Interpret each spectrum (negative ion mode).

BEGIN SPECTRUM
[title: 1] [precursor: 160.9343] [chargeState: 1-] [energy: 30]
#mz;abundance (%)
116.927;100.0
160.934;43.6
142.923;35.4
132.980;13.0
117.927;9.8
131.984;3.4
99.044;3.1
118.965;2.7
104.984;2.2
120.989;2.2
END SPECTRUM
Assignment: Likely inorganic or metal-containing ion. It comes off at 1059 s.

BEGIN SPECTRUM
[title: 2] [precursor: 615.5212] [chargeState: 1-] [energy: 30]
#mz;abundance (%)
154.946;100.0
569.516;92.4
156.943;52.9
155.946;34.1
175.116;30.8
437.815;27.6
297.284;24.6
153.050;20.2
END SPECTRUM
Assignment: Likely inorganic or metal-containing ion. It comes off at 1063 s.

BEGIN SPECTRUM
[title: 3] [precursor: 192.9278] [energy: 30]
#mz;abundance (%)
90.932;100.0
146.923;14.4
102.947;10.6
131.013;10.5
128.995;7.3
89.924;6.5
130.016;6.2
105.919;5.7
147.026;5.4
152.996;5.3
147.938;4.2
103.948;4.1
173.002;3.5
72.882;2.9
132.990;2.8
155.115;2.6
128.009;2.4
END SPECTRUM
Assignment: Likely inorganic or metal-containing ion. It comes off at 1062 s.

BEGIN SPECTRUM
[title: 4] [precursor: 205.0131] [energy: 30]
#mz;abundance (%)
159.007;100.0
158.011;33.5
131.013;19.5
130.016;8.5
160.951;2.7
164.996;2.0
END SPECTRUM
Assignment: Neutral losses: CH2O2 to 159.007, C2H2O3 to 131.013. Tentative composition C10H5O5-. This ion alone may not settle the call. It comes off at 1060 s.

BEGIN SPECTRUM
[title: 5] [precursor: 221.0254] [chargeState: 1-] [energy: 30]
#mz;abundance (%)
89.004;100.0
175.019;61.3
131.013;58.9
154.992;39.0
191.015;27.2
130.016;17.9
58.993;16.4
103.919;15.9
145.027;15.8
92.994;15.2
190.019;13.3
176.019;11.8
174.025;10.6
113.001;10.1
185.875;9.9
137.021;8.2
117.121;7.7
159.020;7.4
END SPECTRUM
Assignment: Neutral losses: CH2O to 191.015, CH2O2 to 175.019. It comes off at 1064 s.

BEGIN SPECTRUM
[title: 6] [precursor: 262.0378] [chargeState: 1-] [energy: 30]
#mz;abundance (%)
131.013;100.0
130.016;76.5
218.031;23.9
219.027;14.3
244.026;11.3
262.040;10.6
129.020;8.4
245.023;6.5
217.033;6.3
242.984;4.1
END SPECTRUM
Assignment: Likely metal adduct ion. It comes off at 1062 s.

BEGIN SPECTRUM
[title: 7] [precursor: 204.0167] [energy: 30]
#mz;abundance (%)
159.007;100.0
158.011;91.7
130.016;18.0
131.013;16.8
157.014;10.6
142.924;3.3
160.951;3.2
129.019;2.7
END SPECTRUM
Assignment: Neutral losses: CH2O2 to 158.011, C2H2O3 to 130.016. It comes off at 1064 s.

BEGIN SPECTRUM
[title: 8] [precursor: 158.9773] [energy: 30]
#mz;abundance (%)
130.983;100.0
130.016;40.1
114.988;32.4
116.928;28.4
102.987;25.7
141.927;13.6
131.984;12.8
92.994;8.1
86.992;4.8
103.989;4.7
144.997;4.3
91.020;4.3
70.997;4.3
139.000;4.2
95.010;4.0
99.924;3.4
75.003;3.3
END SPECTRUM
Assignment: Neutral losses: CO to 130.983, CO2 to 114.988. It comes off at 1060 s.

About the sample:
Source: Homo sapiens
Acquired on: Agilent 6545 QTOF
Study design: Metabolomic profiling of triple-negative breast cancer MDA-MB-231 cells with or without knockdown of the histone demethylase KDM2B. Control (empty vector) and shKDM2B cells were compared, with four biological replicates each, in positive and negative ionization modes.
Sample metadata: strain: MDA-MB-231; material: breast cancer cells; extract: 80% methanol; genotype: control (empty vector); chromatography: Reversed phase; Agilent InfityLab Poroshell 120 SB-C18 (100 x 2.1mm, 2.7um)
Study: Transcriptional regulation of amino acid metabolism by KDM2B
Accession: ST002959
